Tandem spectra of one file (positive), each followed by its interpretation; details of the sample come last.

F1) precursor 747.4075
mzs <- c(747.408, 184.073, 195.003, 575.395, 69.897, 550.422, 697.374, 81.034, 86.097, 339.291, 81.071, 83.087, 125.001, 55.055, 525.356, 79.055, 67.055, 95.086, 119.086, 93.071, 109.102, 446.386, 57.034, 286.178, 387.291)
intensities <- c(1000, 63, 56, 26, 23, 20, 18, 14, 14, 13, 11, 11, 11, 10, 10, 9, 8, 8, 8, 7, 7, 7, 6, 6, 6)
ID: Small ions: 119.086 C9H11+, 95.086 C7H11+. No formula scored well. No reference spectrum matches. Collision energy 27.5.

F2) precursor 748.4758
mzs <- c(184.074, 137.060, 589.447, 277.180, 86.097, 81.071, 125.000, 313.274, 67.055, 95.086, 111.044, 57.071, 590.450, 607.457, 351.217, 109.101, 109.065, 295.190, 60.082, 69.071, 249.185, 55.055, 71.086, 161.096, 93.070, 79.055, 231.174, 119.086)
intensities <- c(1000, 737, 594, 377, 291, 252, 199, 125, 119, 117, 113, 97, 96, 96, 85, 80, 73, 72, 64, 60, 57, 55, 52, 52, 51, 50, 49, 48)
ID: Small ions: 111.044 C6H7O2+, 109.101 C8H13+, 109.065 C7H9O+, 95.086 C7H11+, 93.070 C7H9+. Ranked ion formulas (unconfirmed): C38H71NO11P+ (score 0.37, explains 71%). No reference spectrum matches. Collision energy 27.5.

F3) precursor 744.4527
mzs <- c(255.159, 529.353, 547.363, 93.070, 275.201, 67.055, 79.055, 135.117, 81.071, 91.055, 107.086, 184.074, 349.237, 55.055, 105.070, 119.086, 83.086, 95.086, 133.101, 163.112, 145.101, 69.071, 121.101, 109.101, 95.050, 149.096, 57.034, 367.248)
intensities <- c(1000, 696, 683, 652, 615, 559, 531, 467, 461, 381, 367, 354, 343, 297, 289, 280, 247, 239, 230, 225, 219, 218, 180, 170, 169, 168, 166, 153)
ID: Small ions: 163.112 C11H15O+, 149.096 C10H13O+, 145.101 C11H13+, 135.117 C10H15+, 133.101 C10H13+, 121.101 C9H13+, 119.086 C9H11+, 109.101 C8H13+, 107.086 C8H11+, 105.070 C8H9+, 95.086 C7H11+, 95.050 C6H7O+, 93.070 C7H9+, 91.055 C7H7+. No formula scored well. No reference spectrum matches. Collision energy 27.5.

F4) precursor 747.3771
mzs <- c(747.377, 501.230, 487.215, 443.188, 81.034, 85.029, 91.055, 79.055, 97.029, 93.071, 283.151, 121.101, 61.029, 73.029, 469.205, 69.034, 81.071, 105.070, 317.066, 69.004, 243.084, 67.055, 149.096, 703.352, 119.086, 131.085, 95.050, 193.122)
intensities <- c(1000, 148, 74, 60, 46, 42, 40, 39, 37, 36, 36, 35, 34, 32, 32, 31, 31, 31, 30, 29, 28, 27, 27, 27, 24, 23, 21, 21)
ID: Ion C34H60NaO16+, likely [M+Na]+ of C34H60O16; structure open. Collision energy 27.5.
Peak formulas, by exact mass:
- 747.377: precursor
- 703.352: C32H56NaO15+ (C2H4O lost)
- 501.230: C22H38NaO11+
- 487.215: C21H36NaO11+
- 469.205: C21H34NaO10+
- 443.188: C19H32NaO10+
- 317.066: C16H13O7+
- 283.151: C13H24NaO5+
- 243.084: C9H16NaO6+
- 193.122: C12H17O2+
- 149.096: C10H13O+
- 131.085: C10H11+
- 121.101: C9H13+
- 119.086: C9H11+
- 105.070: C8H9+
- 97.029: C5H5O2+
- 95.050: C6H7O+
- 93.071: C7H9+
- 91.055: C7H7+
- 85.029: C4H5O2+
- 81.071: C6H9+
- 81.034: C5H5O+
- 79.055: C6H7+
- 73.029: C3H5O2+
- 69.034: C4H5O+
- 67.055: C5H7+
- 61.029: C2H5O2+

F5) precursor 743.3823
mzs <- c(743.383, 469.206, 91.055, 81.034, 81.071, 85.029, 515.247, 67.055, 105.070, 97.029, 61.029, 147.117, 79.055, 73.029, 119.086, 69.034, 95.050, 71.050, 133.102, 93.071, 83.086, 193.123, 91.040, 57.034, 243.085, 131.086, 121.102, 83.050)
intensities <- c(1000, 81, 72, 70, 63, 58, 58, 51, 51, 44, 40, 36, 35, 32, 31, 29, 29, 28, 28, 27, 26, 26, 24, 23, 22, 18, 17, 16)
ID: Small ions: 147.117 C11H15+, 133.102 C10H13+, 119.086 C9H11+, 105.070 C8H9+, 95.050 C6H7O+, 93.071 C7H9+. No formula scored well. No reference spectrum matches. Collision energy 27.5.

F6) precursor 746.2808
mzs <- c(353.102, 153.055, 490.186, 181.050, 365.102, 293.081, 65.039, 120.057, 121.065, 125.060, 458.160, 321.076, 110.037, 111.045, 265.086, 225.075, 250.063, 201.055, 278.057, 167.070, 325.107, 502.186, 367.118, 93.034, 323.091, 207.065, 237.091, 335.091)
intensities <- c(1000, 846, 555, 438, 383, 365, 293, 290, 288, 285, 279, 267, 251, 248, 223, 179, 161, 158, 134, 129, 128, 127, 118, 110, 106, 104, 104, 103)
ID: Ranked ion formulas (unconfirmed): C40H44NO13+ (score 0.69, explains 91%). If right, neutral C40H43NO13, [M+H]+. Assuming C40H44NO13+: assigned ions: 502.186 C29H28NO7+, 490.186 C28H28NO7+, 458.160 C27H24NO6+, 367.118 C21H19O6+, 365.102 C21H17O6+, 353.102 C20H17O6+, 335.091 C20H15O5+, 325.107 C19H17O5+, 323.091 C19H15O5+, 321.076 C19H13O5+, 293.081 C18H13O4+, 265.086 C17H13O3+, 237.091 C16H13O2+, 225.075 C11H13O5+, 207.065 C11H11O4+, 201.055 C12H9O3+, 181.050 C9H9O4+, 167.070 C9H11O3+, 153.055 C8H9O3+, 125.060 C7H9O2+, 121.065 C8H9O+, 111.045 C6H7O2+, 93.034 C6H5O+, 65.039 C5H5+. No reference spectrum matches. Collision energy 27.5.

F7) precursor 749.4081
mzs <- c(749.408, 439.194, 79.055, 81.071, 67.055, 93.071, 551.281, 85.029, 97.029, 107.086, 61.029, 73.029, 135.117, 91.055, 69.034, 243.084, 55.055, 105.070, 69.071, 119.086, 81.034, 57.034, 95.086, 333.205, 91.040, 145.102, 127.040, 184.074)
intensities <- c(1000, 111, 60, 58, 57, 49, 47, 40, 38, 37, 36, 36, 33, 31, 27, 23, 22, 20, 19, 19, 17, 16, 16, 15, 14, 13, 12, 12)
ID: Tentative composition C38H62NaO13+. Collision energy 27.5.
Peak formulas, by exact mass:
- 749.408: precursor
- 439.194: C20H32NaO9+
- 243.084: C9H16NaO6+
- 184.074: C9H12O4+•
- 145.102: C11H13+
- 135.117: C10H15+
- 127.040: C6H7O3+
- 119.086: C9H11+
- 107.086: C8H11+
- 105.070: C8H9+
- 97.029: C5H5O2+
- 95.086: C7H11+
- 93.071: C7H9+
- 91.055: C7H7+
- 91.040: C3H7O3+
- 85.029: C4H5O2+
- 81.071: C6H9+
- 81.034: C5H5O+
- 79.055: C6H7+
- 73.029: C3H5O2+
- 69.071: C5H9+
- 69.034: C4H5O+
- 67.055: C5H7+
- 61.029: C2H5O2+
- 57.034: C3H5O+
- 55.055: C4H7+

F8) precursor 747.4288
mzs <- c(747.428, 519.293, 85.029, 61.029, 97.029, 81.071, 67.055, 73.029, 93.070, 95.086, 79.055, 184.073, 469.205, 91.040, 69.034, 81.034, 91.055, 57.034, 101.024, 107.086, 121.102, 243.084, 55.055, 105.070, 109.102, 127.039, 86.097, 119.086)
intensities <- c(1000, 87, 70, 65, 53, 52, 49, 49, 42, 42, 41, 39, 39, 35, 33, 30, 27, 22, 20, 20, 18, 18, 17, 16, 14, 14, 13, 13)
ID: Small ions: 127.039 C6H7O3+, 121.102 C9H13+, 119.086 C9H11+, 109.102 C8H13+, 107.086 C8H11+, 105.070 C8H9+, 101.024 C4H5O3+, 97.029 C5H5O2+, 95.086 C7H11+, 93.070 C7H9+, 91.055 C7H7+, 91.040 C3H7O3+, 85.029 C4H5O2+, 81.071 C6H9+. No formula scored well. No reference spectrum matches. Collision energy 27.5.

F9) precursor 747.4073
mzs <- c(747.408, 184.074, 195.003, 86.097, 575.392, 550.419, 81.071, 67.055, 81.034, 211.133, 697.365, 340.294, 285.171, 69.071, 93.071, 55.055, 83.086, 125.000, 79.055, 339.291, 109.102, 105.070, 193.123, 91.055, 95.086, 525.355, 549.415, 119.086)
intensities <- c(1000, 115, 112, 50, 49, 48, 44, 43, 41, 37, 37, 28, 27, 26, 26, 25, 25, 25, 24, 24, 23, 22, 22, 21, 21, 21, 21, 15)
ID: Small ions: 109.102 C8H13+, 105.070 C8H9+, 86.097 C5H12N+, 81.034 C5H5O+. No formula scored well. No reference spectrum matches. Collision energy 27.5.

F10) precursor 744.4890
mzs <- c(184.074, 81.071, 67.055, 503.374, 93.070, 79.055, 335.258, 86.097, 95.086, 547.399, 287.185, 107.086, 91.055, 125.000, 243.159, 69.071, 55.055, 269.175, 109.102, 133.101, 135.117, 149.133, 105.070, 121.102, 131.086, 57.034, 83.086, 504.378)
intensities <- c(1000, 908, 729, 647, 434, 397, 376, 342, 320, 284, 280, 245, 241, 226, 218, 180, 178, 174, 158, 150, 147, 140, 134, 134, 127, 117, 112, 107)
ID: Small ions: 149.133 C11H17+, 135.117 C10H15+, 133.101 C10H13+, 131.086 C10H11+, 121.102 C9H13+, 109.102 C8H13+, 107.086 C8H11+, 105.070 C8H9+, 95.086 C7H11+, 93.070 C7H9+. No formula scored well. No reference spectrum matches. Collision energy 27.5.

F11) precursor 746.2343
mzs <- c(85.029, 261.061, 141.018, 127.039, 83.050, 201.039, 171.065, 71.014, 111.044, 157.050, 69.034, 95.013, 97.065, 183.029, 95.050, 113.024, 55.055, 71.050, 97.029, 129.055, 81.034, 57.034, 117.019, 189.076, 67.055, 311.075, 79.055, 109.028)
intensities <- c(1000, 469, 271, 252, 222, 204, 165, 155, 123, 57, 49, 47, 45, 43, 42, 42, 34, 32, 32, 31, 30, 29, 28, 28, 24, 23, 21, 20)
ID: Ion C28H44NO22+, likely [M+NH4]+ of C28H40O22; structure open. Collision energy 27.5.
Peak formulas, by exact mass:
- 261.061: C10H13O8+
- 201.039: C8H9O6+
- 183.029: C8H7O5+
- 171.065: C8H11O4+
- 157.050: C7H9O4+
- 141.018: C6H5O4+
- 127.039: C6H7O3+
- 113.024: C5H5O3+
- 111.044: C6H7O2+
- 97.065: C6H9O+
- 95.050: C6H7O+
- 95.013: C5H3O2+
- 85.029: C4H5O2+
- 83.050: C5H7O+
- 71.014: C3H3O2+
- 69.034: C4H5O+

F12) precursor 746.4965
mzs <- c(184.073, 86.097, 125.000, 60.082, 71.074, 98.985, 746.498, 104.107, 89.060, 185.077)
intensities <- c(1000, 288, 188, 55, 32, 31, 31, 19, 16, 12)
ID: Ranked ion formulas (unconfirmed): C39H73NO10P+ (score 0.57, explains 60%); C44H69NNaO7+ (score 0.10, explains 60%). If right, neutral C39H72NO10P, [M+H]+. Assuming C39H73NO10P+: fragments: 184.073 C5H15NO4P+, 125.000 C2H6O4P+, 86.097 C5H12N+, 60.082 C3H10N+. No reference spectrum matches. Collision energy 27.5.

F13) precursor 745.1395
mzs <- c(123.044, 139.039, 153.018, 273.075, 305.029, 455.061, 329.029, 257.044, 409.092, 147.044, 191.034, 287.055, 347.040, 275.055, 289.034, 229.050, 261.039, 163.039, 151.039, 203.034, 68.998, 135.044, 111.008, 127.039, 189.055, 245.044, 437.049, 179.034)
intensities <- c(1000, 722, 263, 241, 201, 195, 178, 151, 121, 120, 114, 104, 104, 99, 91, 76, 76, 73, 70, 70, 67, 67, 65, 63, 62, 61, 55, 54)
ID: Ion C37H29O17+, likely [M+H]+ of C37H28O17; structure open. Collision energy 27.5.
Peak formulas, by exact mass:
- 455.061: C22H15O11+
- 409.092: C22H17O8+
- 347.040: C16H11O9+
- 329.029: C16H9O8+
- 305.029: C14H9O8+
- 289.034: C14H9O7+
- 287.055: C15H11O6+
- 275.055: C14H11O6+
- 273.075: C15H13O5+
- 261.039: C13H9O6+
- 257.044: C14H9O5+
- 245.044: C13H9O5+
- 229.050: C13H9O4+
- 203.034: C11H7O4+
- 191.034: C10H7O4+
- 189.055: C11H9O3+
- 179.034: C9H7O4+
- 163.039: C9H7O3+
- 153.018: C7H5O4+
- 151.039: C8H7O3+
- 147.044: C9H7O2+
- 139.039: C7H7O3+
- 135.044: C8H7O2+
- 127.039: C6H7O3+
- 123.044: C7H7O2+
- 111.008: C5H3O3+
- 68.998: C3HO2+

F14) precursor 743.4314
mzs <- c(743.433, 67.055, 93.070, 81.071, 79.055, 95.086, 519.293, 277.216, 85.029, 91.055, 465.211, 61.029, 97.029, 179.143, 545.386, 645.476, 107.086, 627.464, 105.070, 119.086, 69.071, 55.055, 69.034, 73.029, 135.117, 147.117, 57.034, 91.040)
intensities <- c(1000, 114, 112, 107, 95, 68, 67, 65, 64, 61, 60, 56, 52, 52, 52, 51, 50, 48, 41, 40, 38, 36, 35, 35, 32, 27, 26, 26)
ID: Small ions: 147.117 C11H15+, 135.117 C10H15+, 119.086 C9H11+, 107.086 C8H11+, 105.070 C8H9+, 97.029 C5H5O2+, 95.086 C7H11+, 93.070 C7H9+, 91.055 C7H7+. No formula scored well. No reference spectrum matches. Collision energy 27.5.

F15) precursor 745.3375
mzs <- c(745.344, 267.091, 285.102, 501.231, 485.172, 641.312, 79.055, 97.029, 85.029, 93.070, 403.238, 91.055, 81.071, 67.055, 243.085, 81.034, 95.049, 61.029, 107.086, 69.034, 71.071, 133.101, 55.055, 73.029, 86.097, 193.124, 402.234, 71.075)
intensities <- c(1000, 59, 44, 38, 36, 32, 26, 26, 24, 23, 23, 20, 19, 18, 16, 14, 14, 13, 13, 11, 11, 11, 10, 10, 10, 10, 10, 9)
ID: Small ions: 133.101 C10H13+, 97.029 C5H5O2+, 95.049 C6H7O+, 93.070 C7H9+, 86.097 C5H12N+, 69.034 C4H5O+. No formula scored well. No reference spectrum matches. Collision energy 27.5.

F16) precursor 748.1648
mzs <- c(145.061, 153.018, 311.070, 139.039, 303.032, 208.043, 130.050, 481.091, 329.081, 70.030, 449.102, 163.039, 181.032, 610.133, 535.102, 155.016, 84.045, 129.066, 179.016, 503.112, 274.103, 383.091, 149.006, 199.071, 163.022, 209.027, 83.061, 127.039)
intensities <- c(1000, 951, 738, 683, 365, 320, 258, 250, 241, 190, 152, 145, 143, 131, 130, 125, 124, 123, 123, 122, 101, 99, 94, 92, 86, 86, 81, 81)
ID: Small ions: 145.061 C5H9N2O3+, 139.039 C7H7O3+, 130.050 C5H8NO3+, 129.066 C5H9N2O2+, 127.039 C6H7O3+. No formula scored well. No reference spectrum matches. Collision energy 27.5.

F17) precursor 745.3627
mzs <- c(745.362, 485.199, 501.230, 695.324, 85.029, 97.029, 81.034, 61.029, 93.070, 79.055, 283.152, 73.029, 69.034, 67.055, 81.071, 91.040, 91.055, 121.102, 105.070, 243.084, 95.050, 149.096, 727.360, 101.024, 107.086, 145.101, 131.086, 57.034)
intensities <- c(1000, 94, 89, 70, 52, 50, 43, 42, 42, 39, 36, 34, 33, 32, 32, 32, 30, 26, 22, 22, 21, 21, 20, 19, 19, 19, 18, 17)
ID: Tentative composition C34H58NaO16+. Collision energy 27.5.
Peak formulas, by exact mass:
- 745.362: precursor
- 501.230: C22H38NaO11+
- 485.199: C21H34NaO11+
- 283.152: C13H24NaO5+
- 243.084: C9H16NaO6+
- 149.096: C10H13O+
- 145.101: C11H13+
- 131.086: C10H11+
- 121.102: C9H13+
- 107.086: C8H11+
- 105.070: C8H9+
- 101.024: C4H5O3+
- 97.029: C5H5O2+
- 95.050: C6H7O+
- 93.070: C7H9+
- 91.055: C7H7+
- 91.040: C3H7O3+
- 85.029: C4H5O2+
- 81.071: C6H9+
- 81.034: C5H5O+
- 79.055: C6H7+
- 73.029: C3H5O2+
- 69.034: C4H5O+
- 67.055: C5H7+
- 61.029: C2H5O2+
- 57.034: C3H5O+

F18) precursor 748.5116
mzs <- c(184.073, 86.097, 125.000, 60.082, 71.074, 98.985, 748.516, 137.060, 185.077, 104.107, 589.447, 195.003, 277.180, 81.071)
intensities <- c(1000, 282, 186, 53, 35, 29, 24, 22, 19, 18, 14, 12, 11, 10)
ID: Tentative composition C39H75NO10P+. Collision energy 27.5.
Peak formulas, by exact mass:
- 748.516: precursor
- 184.073: C5H15NO4P+
- 125.000: C2H6O4P+
- 86.097: C5H12N+
- 60.082: C3H10N+

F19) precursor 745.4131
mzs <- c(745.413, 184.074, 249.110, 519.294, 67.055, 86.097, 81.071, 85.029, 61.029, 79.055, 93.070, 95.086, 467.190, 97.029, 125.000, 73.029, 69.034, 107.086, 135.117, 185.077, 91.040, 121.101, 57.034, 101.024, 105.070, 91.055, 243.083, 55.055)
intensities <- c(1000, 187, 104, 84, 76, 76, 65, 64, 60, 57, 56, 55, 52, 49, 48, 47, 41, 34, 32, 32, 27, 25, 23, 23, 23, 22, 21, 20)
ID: Small ions: 135.117 C10H15+, 121.101 C9H13+, 107.086 C8H11+, 105.070 C8H9+, 101.024 C4H5O3+, 97.029 C5H5O2+, 95.086 C7H11+, 93.070 C7H9+, 91.040 C3H7O3+. No formula scored well. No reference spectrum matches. Collision energy 27.5.

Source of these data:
Source given for the study: Persicaria chinensis
MS platform: Q Exactive
Data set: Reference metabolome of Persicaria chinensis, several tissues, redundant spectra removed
